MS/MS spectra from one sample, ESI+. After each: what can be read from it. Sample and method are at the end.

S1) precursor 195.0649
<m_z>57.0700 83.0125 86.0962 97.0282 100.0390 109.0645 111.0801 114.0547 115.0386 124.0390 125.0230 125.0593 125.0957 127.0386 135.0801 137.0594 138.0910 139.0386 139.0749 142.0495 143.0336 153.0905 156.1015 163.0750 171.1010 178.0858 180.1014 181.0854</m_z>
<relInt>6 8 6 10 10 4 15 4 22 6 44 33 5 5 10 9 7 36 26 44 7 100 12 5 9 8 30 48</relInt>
C10H11O4+; most likely C10H10O4 as [M+H]+. No structure assigned. Much of the strong signal is not assigned to this ion. tR 2.0 min.

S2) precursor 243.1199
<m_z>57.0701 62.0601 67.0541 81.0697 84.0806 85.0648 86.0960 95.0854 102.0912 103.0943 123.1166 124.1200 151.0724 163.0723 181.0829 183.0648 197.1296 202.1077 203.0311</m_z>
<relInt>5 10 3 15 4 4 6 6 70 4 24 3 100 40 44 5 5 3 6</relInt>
Best ion formula, uncertain: C10H20NaO5+. Another ion of the same compound would help confirm this. tR 1.9 min.
Annotated peaks: 181.0829 C8H14NaO3+ (C2H6O2 lost); 151.0724 C7H12NaO2+ (C3H8O3 lost); 123.1166 C9H15+; 95.0854 C7H11+; 81.0697 C6H9+; 57.0701 C4H9+

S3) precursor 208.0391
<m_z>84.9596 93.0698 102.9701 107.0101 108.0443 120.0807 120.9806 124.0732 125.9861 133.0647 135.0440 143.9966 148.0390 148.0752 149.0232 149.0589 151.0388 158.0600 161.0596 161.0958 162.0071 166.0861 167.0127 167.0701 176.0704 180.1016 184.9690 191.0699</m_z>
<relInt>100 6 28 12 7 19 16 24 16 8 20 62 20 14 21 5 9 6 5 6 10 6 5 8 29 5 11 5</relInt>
Formula: undetermined. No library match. tR 2.1 min.

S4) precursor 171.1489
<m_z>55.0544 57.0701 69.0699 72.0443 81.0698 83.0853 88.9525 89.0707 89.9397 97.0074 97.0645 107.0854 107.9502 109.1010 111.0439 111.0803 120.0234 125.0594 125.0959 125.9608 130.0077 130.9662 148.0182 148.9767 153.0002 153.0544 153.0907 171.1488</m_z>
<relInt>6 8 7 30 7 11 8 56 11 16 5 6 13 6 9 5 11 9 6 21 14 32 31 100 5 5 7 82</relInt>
Composition C9H19N2O+; not identified further. This scan alone may not settle the call. Much of the strong signal is not assigned to this ion. tR 2.0 min.

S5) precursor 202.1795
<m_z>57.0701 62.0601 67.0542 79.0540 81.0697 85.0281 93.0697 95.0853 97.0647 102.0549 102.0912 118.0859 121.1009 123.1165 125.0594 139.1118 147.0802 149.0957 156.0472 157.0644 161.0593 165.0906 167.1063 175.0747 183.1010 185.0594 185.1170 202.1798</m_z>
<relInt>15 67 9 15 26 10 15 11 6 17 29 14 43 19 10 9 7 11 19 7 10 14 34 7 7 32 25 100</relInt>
Best ion formula, uncertain: C11H24NO2+. tR 1.9 min.
Annotated peaks: 202.1798 precursor; 139.1118 C9H15O+ (C2H9NO lost); 123.1165 C9H15+ (C2H9NO2 lost); 118.0859 C5H12NO2+ (C6H12 lost); 102.0912 C5H12NO+; 102.0549 C4H8NO2+; 97.0647 C6H9O+; 95.0853 C7H11+; 93.0697 C7H9+; 85.0281 C4H5O2+; 81.0697 C6H9+; 79.0540 C6H7+; 67.0542 C5H7+; 62.0601 C2H8NO+; 57.0701 C4H9+

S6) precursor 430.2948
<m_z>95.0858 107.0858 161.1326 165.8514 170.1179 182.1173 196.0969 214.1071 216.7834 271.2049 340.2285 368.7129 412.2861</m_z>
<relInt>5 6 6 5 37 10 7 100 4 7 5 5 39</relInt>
Tentatively CCC(C)c1c(O)c(C(=O)C2C3C(C)CC(C)CC3C=CC2C2(C)OC2C)c(O)n1C (C26H39NO4, [M+H]+). tR 1.9 min.
Ranked candidates for C26H39NO4 [M+H]+: CCC(C)c1c(O)c(C(=O)C2C3C(C)CC(C)CC3C=CC2C2(C)OC2C)c(O)n1C 0.56; CC(C)CC1C(=O)C(=C(O)C2C3C(C)CC(C)CC3C=CC2C2(C)OC2C)C(=O)N1C 0.09; CC1=CC2CC(C)CC(C)C2C(C(=O)C2=C(O)C(C(C)C)N(C)C2=O)C1C1(C)OC1C 0.05; Trichobotrysin A, CCC(C)C1C(=O)C(=C(O)C2C3C(C)CCCC3C=C(C)C2C2(C)OC2C)C(=O)N1C 0.04; not listed 0.26
Annotated peaks: 271.2049 C19H27O+; 214.1071 C10H16NO4+; 196.0969 C10H14NO3+; 182.1173 C10H16NO2+; 170.1179 C9H16NO2+; 161.1326 C12H17+; 107.0858 C8H11+; 95.0858 C7H11+

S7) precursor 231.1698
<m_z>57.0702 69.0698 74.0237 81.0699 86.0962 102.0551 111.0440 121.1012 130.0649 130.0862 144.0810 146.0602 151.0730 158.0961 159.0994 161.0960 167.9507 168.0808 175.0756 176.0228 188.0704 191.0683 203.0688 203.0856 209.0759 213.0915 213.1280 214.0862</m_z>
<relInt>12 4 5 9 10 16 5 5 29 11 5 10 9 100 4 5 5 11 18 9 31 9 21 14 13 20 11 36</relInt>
Best ion formula, uncertain: C11H23N2O3+. This scan alone may not settle the call. Much of the strong signal is not assigned to this ion. tR 1.9 min.

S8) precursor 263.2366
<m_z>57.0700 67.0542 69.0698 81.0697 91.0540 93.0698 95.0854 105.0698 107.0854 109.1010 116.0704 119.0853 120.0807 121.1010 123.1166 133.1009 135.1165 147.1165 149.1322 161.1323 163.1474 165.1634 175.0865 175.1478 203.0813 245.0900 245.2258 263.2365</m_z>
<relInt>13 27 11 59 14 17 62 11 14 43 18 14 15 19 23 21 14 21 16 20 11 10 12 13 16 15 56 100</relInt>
Losses from the precursor: H2O to 245.2258. Fragments with one fitting formula: 165.1634 C12H21+, 163.1474 C12H19+, 161.1323 C12H17+, 149.1322 C11H17+, 147.1165 C11H15+, 135.1165 C10H15+, 133.1009 C10H13+, 123.1166 C9H15+, 119.0853 C9H11+, 109.1010 C8H13+, 107.0854 C8H11+, 105.0698 C8H9+, 95.0854 C7H11+, 93.0698 C7H9+, 91.0540 C7H7+, 81.0697 C6H9+, 69.0698 C5H9+, 67.0542 C5H7+, 57.0700 C4H9+. Often a marker: 91.0540 (benzyl or tropylium); isomers are possible. Formula: undetermined. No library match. tR 1.9 min.

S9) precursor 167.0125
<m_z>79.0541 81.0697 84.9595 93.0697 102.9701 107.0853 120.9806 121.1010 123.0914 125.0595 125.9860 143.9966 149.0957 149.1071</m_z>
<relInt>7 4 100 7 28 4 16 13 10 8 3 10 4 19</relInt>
Reads as calcium adduct ion (CaC5H7N2O2+). This scan alone may not settle the call. tR 1.9 min.

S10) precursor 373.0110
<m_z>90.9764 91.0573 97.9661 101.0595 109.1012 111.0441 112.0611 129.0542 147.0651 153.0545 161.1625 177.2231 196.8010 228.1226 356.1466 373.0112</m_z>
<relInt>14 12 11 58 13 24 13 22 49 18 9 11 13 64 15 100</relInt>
C13H16Cl2KN2O4+; most likely C13H16Cl2N2O4 as [M+K]+. No structure assigned. Another ion of the same compound would help confirm this. tR 1.9 min.
Annotated peaks: 373.0112 precursor; 153.0545 C8H9O3+; 147.0651 C6H11O4+; 129.0542 C6H9O3+; 111.0441 C6H7O2+; 109.1012 C8H13+; 101.0595 C5H9O2+

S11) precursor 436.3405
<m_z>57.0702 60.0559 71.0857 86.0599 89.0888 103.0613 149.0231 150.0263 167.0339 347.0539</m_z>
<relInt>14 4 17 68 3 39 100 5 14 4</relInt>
Best ion formula, uncertain: C26H46NO4+. Class: Benzene and substituted derivatives. tR 1.9 min.
Annotated peaks: 167.0339 C8H7O4+; 149.0231 C8H5O3+; 71.0857 C5H11+; 57.0702 C4H9+

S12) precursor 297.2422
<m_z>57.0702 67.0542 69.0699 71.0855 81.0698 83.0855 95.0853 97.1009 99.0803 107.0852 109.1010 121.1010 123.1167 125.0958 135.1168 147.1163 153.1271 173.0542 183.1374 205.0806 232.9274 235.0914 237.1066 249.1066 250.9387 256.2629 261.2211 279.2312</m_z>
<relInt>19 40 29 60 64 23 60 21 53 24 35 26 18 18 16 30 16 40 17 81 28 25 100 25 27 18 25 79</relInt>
Composition C18H33O3+; not identified further. tR 1.9 min.
Annotated peaks: 279.2312 C18H31O2+ (H2O lost); 261.2211 C18H29O+ (2 H2O lost); 183.1374 C11H19O2+; 153.1271 C10H17O+; 147.1163 C11H15+; 135.1168 C10H15+; 125.0958 C8H13O+; 123.1167 C9H15+; 109.1010 C8H13+; 107.0852 C8H11+; 99.0803 C6H11O+; 97.1009 C7H13+; 95.0853 C7H11+; 83.0855 C6H11+; 81.0698 C6H9+; 71.0855 C5H11+; 69.0699 C5H9+; 67.0542 C5H7+; 57.0702 C4H9+

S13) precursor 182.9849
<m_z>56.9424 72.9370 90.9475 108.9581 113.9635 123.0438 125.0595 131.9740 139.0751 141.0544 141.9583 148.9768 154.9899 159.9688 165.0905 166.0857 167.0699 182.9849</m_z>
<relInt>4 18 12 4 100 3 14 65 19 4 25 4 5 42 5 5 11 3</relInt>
Reads as inorganic or metal-containing ion. tR 2.0 min.

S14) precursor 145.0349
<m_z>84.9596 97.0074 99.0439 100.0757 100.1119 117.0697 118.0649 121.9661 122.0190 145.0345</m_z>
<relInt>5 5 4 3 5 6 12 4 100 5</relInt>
Formula: undetermined. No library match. tR 2.0 min.

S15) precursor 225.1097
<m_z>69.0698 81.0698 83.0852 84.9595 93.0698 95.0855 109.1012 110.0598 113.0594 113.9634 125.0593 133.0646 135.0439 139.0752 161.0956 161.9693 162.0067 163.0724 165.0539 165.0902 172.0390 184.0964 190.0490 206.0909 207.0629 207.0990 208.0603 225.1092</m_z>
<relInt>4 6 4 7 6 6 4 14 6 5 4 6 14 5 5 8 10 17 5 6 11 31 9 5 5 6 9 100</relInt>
Best ion formula, uncertain: C10H18NaO4+. This scan alone may not settle the call. tR 1.9 min.

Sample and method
Sample origin: Alternaria
Acquired on: Q Exactive
Sample: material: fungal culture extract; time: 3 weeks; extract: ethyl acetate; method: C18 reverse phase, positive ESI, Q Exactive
Project: Chemical and Genetic Fungal Diversity
Keywords: LCMS, ALTERNARIA
